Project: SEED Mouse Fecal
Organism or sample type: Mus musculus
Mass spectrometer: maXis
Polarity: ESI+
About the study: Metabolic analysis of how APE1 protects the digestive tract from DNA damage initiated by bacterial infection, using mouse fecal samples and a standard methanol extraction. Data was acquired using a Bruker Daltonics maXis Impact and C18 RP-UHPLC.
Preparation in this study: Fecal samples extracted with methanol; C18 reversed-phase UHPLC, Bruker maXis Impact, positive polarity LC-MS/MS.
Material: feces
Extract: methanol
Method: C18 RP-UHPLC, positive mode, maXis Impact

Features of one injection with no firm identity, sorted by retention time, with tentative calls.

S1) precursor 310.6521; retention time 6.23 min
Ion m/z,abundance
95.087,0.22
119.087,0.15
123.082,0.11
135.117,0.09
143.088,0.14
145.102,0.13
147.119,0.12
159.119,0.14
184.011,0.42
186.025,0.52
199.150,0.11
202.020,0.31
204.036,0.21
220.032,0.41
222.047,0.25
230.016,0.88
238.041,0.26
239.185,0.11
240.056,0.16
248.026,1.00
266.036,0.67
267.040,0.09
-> Small ions: 95.087 C7H11+. No confident formula. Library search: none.

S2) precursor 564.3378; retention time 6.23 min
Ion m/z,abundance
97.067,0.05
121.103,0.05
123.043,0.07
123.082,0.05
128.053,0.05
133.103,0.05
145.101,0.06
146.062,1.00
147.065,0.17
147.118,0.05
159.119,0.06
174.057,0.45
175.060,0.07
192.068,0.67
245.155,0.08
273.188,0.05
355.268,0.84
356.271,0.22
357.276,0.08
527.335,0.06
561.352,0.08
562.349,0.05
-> Likely formula C34H45NO6 ([M+H]+, ion C34H46NO6+).

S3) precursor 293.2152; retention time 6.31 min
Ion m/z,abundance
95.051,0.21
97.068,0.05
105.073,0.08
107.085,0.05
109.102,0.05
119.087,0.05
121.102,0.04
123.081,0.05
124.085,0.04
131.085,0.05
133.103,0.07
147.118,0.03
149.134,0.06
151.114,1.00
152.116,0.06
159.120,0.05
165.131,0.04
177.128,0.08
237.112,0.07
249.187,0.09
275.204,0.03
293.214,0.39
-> No confident formula. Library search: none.

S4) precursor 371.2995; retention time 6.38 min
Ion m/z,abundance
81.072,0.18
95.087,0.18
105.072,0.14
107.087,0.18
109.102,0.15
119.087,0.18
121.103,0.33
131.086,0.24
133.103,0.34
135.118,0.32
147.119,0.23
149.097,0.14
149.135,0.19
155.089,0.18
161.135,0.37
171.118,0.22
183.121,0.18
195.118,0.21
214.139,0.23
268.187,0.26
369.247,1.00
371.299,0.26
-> Best ion formula, uncertain: C25H39O2+. Much of the strong signal is not assigned to this ion.

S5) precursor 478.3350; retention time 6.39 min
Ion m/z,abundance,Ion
86.099,0.20,
95.087,0.05,C7H11+
97.067,0.06,
104.109,0.82,C5H14NO+
107.084,0.07,
109.066,0.05,C7H9O+
109.103,0.08,
123.043,0.13,
123.084,0.08,
125.002,0.46,
137.060,0.07,C8H9O2+
147.119,0.05,
149.099,0.29,
151.076,0.08,C9H11O2+
163.076,0.05,C10H11O2+
166.065,0.18,C12H8N+
181.030,0.38,
184.075,1.00,
189.131,0.09,
237.112,0.06,
240.104,0.36,
478.335,0.79,C24H49NO6P+ (precursor)
-> A weak lead: LPC O-16:2, C24H48NO6P, [M+H]+. This scan alone may not settle the call.

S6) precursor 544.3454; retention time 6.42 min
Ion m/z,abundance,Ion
86.098,0.05,C5H12N+
104.109,0.33,
105.112,0.03,
125.001,0.06,C2H6O4P+
146.984,0.06,C4H4O4P+
184.076,1.00,C12H10NO+
185.080,0.07,
258.114,0.03,
337.279,0.03,
421.129,0.06,
483.253,0.30,
484.257,0.07,
526.337,0.04,
542.326,0.04,
544.347,0.17,C28H51NO7P+ (precursor)
-> Likely the lipid LPC 20:4 (C28H50NO7P, [M+H]+).

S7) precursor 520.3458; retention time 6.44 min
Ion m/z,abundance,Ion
86.098,0.06,C5H12N+
104.109,0.27,
125.002,0.07,
184.076,1.00,C12H10NO+
185.079,0.06,
502.334,0.05,C26H49NO6P+ loss of H2O
520.345,0.15,C26H51NO7P+ (precursor)
-> Likely formula C26H50NO7P ([M+H]+, ion C26H51NO7P+).

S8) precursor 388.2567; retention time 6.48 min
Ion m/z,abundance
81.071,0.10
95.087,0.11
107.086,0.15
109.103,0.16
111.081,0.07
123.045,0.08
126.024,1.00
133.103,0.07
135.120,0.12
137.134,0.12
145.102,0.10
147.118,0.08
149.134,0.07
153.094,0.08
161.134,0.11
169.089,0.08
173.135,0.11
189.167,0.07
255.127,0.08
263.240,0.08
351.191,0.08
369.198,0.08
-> Small ions: 161.134 C12H17+, 149.134 C11H17+, 147.118 C11H15+, 145.102 C11H13+, 137.134 C10H17+, 133.103 C10H13+, 107.086 C8H11+, 95.087 C7H11+, 81.071 C6H9+. No confident formula. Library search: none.

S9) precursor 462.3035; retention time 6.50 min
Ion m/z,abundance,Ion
86.098,0.09,C5H12N+
104.109,0.24,
109.104,0.07,
121.102,0.07,C9H13+
123.084,0.08,
123.118,0.06,C9H15+
125.002,0.22,
149.098,1.00,C10H13O+
150.102,0.15,
159.121,0.11,
175.113,0.24,C12H15O+
181.029,0.13,
184.076,0.41,C12H10NO+
189.131,0.65,
190.132,0.08,
203.147,0.17,
240.103,0.09,
290.287,0.21,C20H36N+
308.295,0.08,C20H38NO+
340.127,0.08,
460.289,0.23,
460.791,0.08,
-> A weak lead: LPE O-18:3, C23H44NO6P, [M+H]+. This scan alone may not settle the call.

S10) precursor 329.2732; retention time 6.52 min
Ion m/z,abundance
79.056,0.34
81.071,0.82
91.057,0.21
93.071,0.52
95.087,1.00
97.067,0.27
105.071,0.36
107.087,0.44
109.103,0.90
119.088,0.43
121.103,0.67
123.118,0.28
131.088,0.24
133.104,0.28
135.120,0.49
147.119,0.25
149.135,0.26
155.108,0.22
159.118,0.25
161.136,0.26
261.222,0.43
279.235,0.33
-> A weak lead: FA 18:1;O2 methyl ester, C19H36O4, [M+H]+. Much of the strong signal is not assigned to this ion.

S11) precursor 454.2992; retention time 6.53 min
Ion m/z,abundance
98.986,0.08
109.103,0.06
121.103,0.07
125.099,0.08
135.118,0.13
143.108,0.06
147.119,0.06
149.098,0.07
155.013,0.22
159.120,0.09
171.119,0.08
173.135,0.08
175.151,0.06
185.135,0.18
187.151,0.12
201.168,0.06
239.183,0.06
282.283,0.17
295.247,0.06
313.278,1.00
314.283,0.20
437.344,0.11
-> Losses from the precursor: C2H8NO4P to 313.278. Small ions: 171.119 C13H15+, 149.098 C10H13O+, 143.108 C8H15O2+, 135.118 C10H15+, 121.103 C9H13+. No confident formula. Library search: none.

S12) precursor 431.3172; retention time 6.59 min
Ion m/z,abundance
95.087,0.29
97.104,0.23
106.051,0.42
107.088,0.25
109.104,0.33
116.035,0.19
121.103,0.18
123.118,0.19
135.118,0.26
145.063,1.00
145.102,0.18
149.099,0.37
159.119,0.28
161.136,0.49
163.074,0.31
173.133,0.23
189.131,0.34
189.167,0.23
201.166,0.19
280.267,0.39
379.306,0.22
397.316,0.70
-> Best ion formula, uncertain: C27H43O4+. This ion alone may not settle the call. Much of the strong signal is not assigned to this ion.

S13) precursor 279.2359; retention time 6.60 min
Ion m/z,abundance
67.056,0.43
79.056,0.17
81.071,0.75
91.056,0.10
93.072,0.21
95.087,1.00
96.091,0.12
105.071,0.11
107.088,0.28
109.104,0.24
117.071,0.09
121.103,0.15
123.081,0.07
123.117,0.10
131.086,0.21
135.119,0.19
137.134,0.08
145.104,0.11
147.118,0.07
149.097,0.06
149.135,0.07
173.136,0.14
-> No confident formula. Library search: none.

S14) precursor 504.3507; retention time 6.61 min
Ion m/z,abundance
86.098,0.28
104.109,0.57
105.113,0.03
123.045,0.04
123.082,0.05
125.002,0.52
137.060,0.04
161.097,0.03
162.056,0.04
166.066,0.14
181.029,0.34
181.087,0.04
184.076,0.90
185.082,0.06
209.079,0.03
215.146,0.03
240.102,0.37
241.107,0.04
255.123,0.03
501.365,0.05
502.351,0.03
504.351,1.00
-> A weak lead: LPC O-18:3, C26H50NO6P, [M+H]+.

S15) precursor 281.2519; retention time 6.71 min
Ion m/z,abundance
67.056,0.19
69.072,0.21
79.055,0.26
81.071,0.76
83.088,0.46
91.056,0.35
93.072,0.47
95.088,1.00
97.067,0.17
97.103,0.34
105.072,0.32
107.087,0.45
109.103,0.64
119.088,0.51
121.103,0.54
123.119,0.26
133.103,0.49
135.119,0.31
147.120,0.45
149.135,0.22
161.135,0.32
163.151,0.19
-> Small ions: 81.071 C6H9+, 79.055 C6H7+, 67.056 C5H7+. No confident formula. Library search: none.
